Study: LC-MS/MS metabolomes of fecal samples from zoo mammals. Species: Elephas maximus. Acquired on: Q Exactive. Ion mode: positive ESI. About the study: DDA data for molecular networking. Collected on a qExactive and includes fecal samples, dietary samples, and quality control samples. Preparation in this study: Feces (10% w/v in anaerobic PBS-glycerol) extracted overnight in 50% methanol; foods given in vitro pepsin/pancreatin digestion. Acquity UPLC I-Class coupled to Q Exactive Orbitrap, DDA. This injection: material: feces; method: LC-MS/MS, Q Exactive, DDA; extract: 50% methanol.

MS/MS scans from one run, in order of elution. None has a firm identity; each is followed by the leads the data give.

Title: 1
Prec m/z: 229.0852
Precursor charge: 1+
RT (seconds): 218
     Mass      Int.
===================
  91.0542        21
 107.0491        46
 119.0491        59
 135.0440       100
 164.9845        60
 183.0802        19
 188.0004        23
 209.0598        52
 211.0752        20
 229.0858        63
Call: Tentatively Resveratrol, Oc1ccc(C=Cc2cc(O)cc(O)c2)cc1 or a related isomer (C14H12O3, [M+H]+). Estimated probability 0.59.
Peak formulas, by exact mass: 91.0542 = C7H7+ | 107.0491 = C7H7O+ | 119.0491 = C8H7O+ | 135.0440 = C8H7O2+ (loss of C6H6O) | 183.0802 = C13H11O+ (loss of CH2O2) | 211.0752 = C14H11O2+ (loss of H2O) | 229.0858 = precursor
Possible structures for C14H12O3 [M+H]+ (probability): Resveratrol, Oc1ccc(C=Cc2cc(O)cc(O)c2)cc1: 0.23 | 5-[(E)-2-(2-hydroxyphenyl)ethenyl]benzene-1,3-diol, Oc1cc(O)cc(C=Cc2ccccc2O)c1: 0.08 | 5-[(E)-2-(3-hydroxyphenyl)ethenyl]benzene-1,3-diol, Oc1cccc(C=Cc2cc(O)cc(O)c2)c1: 0.03 | other: 0.66

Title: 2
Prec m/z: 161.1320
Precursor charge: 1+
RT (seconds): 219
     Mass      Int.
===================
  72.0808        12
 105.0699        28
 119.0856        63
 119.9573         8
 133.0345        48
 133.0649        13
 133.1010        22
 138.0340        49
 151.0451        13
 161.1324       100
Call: Ion formula C12H17+; adduct and structure open. This scan alone may not settle the call.

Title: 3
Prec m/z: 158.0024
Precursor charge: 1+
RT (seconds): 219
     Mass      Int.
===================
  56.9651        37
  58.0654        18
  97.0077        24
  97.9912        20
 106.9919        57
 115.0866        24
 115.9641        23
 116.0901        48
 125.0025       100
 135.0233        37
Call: Reads as calcium adduct ion (CaC6H4N3+). Estimated probability 0.63.

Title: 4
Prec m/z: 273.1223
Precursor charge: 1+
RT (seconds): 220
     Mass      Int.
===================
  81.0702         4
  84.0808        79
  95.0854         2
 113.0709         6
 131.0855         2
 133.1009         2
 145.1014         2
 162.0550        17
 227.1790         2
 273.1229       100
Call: Ion formula probably C15H17N2O3+. Estimated probability 0.64.
Peak formulas, by exact mass: 81.0702 = C6H9+ | 84.0808 = C5H10N+ | 113.0709 = C5H9N2O+ | 162.0550 = C9H8NO2+ | 273.1229 = precursor
Possible structures for C15H16N2O3 [M+H]+ (probability): N-(2-oxochromen-6-yl)piperidine-2-carboxamide, O=C(Nc1ccc2oc(=O)ccc2c1)C1CCCCN1: 0.07 | 1-oxo-2-[(3S)-2-oxoazepan-3-yl]-3H-isoindole-4-carbaldehyde, O=Cc1cccc2c1CN(C1CCCCNC1=O)C2=O: 0.04 | 4-methyl-2-[(3S)-2-oxoazepan-3-yl]isoindole-1,3-dione, Cc1cccc2c1C(=O)N(C1CCCCNC1=O)C2=O: 0.03 | other: 0.86

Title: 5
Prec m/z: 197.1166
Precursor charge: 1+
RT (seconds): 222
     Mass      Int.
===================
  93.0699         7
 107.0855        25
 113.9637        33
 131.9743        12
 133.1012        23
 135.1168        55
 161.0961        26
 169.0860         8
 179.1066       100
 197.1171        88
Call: [M+H]+ of C11H16O3, probably Loliolide, CC1(C)CC(O)CC2(C)OC(=O)C=C12. Likely class: Benzofurans. Estimated probability 0.82.
Peak formulas, by exact mass: 93.0699 = C7H9+ | 107.0855 = C8H11+ (loss of C3H6O3) | 133.1012 = C10H13+ (loss of CH2O2 + H2O) | 135.1168 = C10H15+ (loss of CH2O3) | 161.0961 = C11H13O+ (loss of 2 H2O) | 169.0860 = C9H13O3+ (loss of C2H4) | 179.1066 = C11H15O2+ (loss of H2O) | 197.1171 = precursor
Possible structures for C11H16O3 [M+H]+ (probability): Loliolide, CC1(C)CC(O)CC2(C)OC(=O)C=C12: 0.82 | other: 0.18

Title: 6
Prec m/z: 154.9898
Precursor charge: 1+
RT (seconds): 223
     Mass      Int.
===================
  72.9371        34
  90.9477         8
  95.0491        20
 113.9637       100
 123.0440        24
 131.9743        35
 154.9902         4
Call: Likely inorganic or metal-containing ion. Estimated probability 0.80.

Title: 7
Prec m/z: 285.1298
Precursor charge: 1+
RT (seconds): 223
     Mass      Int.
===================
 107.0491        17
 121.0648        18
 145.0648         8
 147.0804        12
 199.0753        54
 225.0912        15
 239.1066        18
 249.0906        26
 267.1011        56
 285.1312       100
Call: Reads as calcium adduct ion (CaC12H25N2OS+). Estimated probability 0.51.

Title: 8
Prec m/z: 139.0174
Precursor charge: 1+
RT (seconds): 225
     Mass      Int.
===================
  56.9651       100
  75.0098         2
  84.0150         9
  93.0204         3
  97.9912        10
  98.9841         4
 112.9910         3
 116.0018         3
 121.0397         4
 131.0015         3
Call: Reads as calcium adduct ion (CaC4H7N2O+). Estimated probability 0.92.

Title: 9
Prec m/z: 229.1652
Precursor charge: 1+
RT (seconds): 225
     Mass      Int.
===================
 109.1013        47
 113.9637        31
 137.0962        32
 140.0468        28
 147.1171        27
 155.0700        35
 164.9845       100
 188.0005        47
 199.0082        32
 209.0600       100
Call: Ion formula C10H21N4O2+; adduct and structure open. This scan alone may not settle the call. Some main peaks are unassigned, so the spectrum may be mixed.

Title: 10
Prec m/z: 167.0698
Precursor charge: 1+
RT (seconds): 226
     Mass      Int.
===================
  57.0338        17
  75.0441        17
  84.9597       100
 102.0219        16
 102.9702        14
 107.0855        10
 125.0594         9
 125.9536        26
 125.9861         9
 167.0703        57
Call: Ion formula C9H11O3+; adduct and structure open. This scan alone may not settle the call. Some main peaks are unassigned, so the spectrum may be mixed.

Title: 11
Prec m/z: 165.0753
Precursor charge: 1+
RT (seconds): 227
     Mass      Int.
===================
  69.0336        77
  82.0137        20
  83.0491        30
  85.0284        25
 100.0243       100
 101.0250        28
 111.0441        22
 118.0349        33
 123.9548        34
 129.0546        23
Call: Ion C6H13O5+, likely [M+H]+ of C6H12O5; structure open. Some main peaks are unassigned, so the spectrum may be mixed.

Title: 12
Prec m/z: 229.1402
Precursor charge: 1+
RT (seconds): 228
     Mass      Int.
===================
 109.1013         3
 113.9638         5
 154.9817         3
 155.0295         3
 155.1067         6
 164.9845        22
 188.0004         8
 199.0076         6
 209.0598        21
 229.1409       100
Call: Ion formula probably C10H22NaO4+. This ion alone may not settle the call.

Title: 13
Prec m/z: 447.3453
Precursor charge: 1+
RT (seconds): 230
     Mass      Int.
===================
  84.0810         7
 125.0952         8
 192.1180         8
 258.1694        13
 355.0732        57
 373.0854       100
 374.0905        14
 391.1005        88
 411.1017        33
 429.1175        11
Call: Ion formula probably C28H47O4+. This scan alone may not settle the call. Some main peaks are unassigned, so the spectrum may be mixed.

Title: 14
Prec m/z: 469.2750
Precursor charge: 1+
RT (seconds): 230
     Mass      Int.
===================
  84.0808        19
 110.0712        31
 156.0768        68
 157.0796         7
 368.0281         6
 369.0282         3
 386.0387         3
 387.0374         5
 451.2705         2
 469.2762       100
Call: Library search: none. No confident formula. Low-mass fragments fit 156.0768 C6H10N3O2+, 110.0712 C5H8N3+, 84.0808 C5H10N+.

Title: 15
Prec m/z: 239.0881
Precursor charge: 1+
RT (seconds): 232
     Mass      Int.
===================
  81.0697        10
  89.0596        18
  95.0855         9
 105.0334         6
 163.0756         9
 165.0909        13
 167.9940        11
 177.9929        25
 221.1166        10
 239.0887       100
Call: Ion formula C10H16NaO5+; adduct and structure open. This ion alone may not settle the call. Estimated probability 0.96.
Peak formulas, by exact mass: 81.0697 = C6H9+ | 89.0596 = C4H9O2+ | 95.0855 = C7H11+ | 105.0334 = C7H5O+ | 163.0756 = C10H11O2+ (loss of H5NaO3) | 165.0909 = C10H13O2+ (loss of H3NaO3) | 239.0887 = precursor

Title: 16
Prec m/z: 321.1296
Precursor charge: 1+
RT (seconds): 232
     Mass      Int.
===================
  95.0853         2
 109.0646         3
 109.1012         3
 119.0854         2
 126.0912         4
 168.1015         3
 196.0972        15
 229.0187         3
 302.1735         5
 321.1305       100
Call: Ion formula probably C15H22NaO6+. This scan alone may not settle the call.

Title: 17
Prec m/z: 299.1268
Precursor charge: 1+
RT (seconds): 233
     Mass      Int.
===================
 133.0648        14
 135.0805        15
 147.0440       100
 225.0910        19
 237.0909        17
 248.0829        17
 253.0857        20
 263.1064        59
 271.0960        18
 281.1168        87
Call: [M+H]+ of C18H18O4, probably Enterolactone, O=C1OCC(Cc2cccc(O)c2)C1Cc1cccc(O)c1. Estimated probability 0.72.
Peak formulas, by exact mass: 133.0648 = C9H9O+ | 135.0805 = C9H11O+ | 147.0440 = C9H7O2+ | 225.0910 = C15H13O2+ (loss of C3H6O2) | 237.0909 = C16H13O2+ (loss of C2H6O2) | 248.0829 = C17H12O2+• | 253.0857 = C16H13O3+ (loss of C2H6O) | 263.1064 = C18H15O2+ (loss of 2 H2O) | 271.0960 = C16H15O4+ (loss of C2H4) | 281.1168 = C18H17O3+ (loss of H2O)
Possible structures for C18H18O4 [M+H]+ (probability): Enterolactone, O=C1OCC(Cc2cccc(O)c2)C1Cc1cccc(O)c1: 0.72 | other: 0.28

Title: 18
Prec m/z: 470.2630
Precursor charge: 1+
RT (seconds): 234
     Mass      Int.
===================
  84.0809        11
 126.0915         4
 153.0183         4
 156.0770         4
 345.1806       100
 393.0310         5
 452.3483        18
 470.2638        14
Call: Ion formula probably C26H36N3O5+. May be an in-source fragment. Estimated probability 0.83.
Peak formulas, by exact mass: 84.0809 = C5H10N+ | 126.0915 = C7H12NO+ | 345.1806 = C19H25N2O4+ | 470.2638 = precursor

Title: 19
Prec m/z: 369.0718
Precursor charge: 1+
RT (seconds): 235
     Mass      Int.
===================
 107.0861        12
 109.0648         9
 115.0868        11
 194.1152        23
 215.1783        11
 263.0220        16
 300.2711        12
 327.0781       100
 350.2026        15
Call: Ion formula probably C18H18KO6+. This ion alone may not settle the call.

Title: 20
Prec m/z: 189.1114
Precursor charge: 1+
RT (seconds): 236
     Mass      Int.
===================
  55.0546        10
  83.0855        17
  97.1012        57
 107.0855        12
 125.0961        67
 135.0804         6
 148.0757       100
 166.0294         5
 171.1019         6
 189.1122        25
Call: Ion C9H17O4+, likely [M+H]+ of C9H16O4; structure open. Likely class: Fatty Acyls. Estimated probability 0.99.
Peak formulas, by exact mass: 55.0546 = C4H7+ | 83.0855 = C6H11+ | 97.1012 = C7H13+ (loss of C2H4O4) | 107.0855 = C8H11+ (loss of CH6O4) | 125.0961 = C8H13O+ (loss of CH2O2 + H2O) | 135.0804 = C9H11O+ (loss of 3 H2O) | 171.1019 = C9H15O3+ (loss of H2O) | 189.1122 = precursor
Possible structures for C9H16O4 [M+H]+ (probability): Azelaic acid, O=C(O)CCCCCCCC(=O)O: 0.30 | other: 0.70

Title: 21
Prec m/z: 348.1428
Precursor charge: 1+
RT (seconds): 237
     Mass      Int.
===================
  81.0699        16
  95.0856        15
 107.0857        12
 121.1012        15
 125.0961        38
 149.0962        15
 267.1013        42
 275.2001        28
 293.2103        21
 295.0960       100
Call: Ion C18H22NO6+, likely [M+NH4]+ of C18H18O6; structure open. Estimated probability 0.87.
Peak formulas, by exact mass: 81.0699 = C6H9+ | 95.0856 = C7H11+ | 107.0857 = C8H11+ | 121.1012 = C9H13+ | 125.0961 = C8H13O+ | 149.0962 = C10H13O+ | 267.1013 = C17H15O3+ (loss of CH7NO3) | 295.0960 = C18H15O4+ (loss of 2 H2O + NH3)

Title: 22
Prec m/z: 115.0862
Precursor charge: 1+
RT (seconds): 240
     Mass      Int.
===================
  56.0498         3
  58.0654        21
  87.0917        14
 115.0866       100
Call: Tentatively 1,3-Dimethyl-2-imidazolidinone, CN1CCN(C)C1=O (C5H10N2O, [M+H]+). Estimated probability 0.68.
Peak formulas, by exact mass: 56.0498 = C3H6N+ (loss of C2H5NO) | 58.0654 = C3H8N+ (loss of C2H3NO) | 87.0917 = C4H11N2+ (loss of CO) | 115.0866 = precursor
Possible structures for C5H10N2O [M+H]+ (probability): 1,3-Dimethyl-2-imidazolidinone, CN1CCN(C)C1=O: 0.68 | 1-methylpiperazin-2-one, CN1CCNCC1=O: 0.07 | other: 0.25

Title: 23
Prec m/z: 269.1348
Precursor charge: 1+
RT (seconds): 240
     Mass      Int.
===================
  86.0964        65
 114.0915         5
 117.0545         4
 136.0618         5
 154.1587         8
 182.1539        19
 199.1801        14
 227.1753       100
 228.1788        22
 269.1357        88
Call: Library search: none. No confident formula. Low-mass fragments fit 136.0618 C5H6N5+.

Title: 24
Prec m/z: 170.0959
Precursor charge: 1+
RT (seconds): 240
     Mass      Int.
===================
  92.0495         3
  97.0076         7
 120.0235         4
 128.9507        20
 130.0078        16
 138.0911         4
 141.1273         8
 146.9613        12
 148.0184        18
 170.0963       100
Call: Ion formula probably C12H12N+.

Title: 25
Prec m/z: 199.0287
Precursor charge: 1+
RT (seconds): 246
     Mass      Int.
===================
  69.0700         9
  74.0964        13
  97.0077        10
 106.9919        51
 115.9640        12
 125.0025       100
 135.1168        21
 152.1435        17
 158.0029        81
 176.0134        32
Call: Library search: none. No confident formula.

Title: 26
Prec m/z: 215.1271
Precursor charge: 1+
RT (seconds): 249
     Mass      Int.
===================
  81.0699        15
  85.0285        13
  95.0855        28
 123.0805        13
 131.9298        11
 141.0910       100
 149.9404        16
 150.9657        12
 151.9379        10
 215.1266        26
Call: Ion C11H19O4+, likely [M+H]+ of C11H18O4; structure open. Estimated probability 0.74.
Peak formulas, by exact mass: 81.0699 = C6H9+ | 85.0285 = C4H5O2+ | 95.0855 = C7H11+ | 123.0805 = C8H11O+ (loss of C3H8O3) | 141.0910 = C8H13O2+ (loss of C3H6O2) | 215.1266 = precursor

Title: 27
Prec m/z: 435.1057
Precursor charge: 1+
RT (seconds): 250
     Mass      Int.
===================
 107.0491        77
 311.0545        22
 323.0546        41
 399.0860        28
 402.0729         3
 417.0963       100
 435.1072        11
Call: Ion C24H19O8+, likely [M+H]+ of C24H18O8; structure open. Estimated probability 0.78.
Peak formulas, by exact mass: 107.0491 = C7H7O+ | 311.0545 = C17H11O6+ | 323.0546 = C18H11O6+ | 399.0860 = C24H15O6+ (loss of 2 H2O) | 417.0963 = C24H17O7+ (loss of H2O) | 435.1072 = precursor

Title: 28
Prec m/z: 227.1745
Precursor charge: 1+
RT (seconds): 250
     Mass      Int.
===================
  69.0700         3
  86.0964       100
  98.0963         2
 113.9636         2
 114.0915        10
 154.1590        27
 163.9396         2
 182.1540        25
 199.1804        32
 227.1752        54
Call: Tentatively Cyclo(L-leucyl-leucyl), CC(C)CC1NC(=O)C(CC(C)C)NC1=O or a related isomer (C12H22N2O2, [M+H]+). Likely class: Carboxylic acids and derivatives. Estimated probability 0.51.
Peak formulas, by exact mass: 86.0964 = C5H12N+ | 114.0915 = C6H12NO+ | 154.1590 = C10H20N+ (loss of C2H3NO2) | 182.1540 = C11H20NO+ (loss of CH3NO) | 199.1804 = C11H23N2O+ (loss of CO) | 227.1752 = precursor
Possible structures for C12H22N2O2 [M+H]+ (probability): Cyclo(L-leucyl-leucyl), CC(C)CC1NC(=O)C(CC(C)C)NC1=O: 0.51 | Cyclo-(Leu-Ile), CCC(C)C1N=C(O)C(CC(C)C)N=C1O: 0.04 | other: 0.45

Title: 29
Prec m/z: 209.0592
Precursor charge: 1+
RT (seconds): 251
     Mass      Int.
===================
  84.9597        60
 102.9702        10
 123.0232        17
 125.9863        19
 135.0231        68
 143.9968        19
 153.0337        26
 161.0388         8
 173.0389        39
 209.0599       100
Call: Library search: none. No confident formula. Losses from the precursor: 2 H2O to 173.0389.

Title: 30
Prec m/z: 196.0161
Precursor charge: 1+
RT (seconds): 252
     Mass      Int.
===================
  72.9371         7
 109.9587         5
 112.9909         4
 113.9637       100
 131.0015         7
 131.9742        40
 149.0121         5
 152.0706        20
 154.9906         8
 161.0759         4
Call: Reads as iron adduct ion (FeC6H10N3O+). Estimated probability 0.86.

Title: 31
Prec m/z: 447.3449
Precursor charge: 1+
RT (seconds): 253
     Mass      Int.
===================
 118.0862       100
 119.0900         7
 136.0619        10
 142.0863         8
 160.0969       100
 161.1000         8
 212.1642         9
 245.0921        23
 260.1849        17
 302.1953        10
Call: Ion formula probably C28H47O4+. This scan alone may not settle the call. Some main peaks are unassigned, so the spectrum may be mixed.

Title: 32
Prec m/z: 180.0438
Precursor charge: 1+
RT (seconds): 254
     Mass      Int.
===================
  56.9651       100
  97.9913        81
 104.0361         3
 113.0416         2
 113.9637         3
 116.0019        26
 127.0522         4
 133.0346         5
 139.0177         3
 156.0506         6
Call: Reads as calcium adduct ion (CaC6H10N3O+). Estimated probability 0.94.

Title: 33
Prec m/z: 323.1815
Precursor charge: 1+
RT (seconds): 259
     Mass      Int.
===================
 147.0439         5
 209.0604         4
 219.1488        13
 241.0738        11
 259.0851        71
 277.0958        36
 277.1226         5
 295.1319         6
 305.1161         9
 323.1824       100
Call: Ion formula probably C16H28NaO5+. This ion alone may not settle the call.

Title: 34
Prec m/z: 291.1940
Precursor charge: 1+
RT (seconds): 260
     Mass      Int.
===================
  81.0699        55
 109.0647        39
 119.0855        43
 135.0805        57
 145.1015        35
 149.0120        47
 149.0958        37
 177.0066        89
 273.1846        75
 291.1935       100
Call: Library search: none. No confident formula. Losses from the precursor: H2O to 273.1846. Low-mass fragments fit 149.0958 C10H13O+, 145.1015 C11H13+, 135.0805 C9H11O+, 119.0855 C9H11+, 109.0647 C7H9O+, 81.0699 C6H9+.
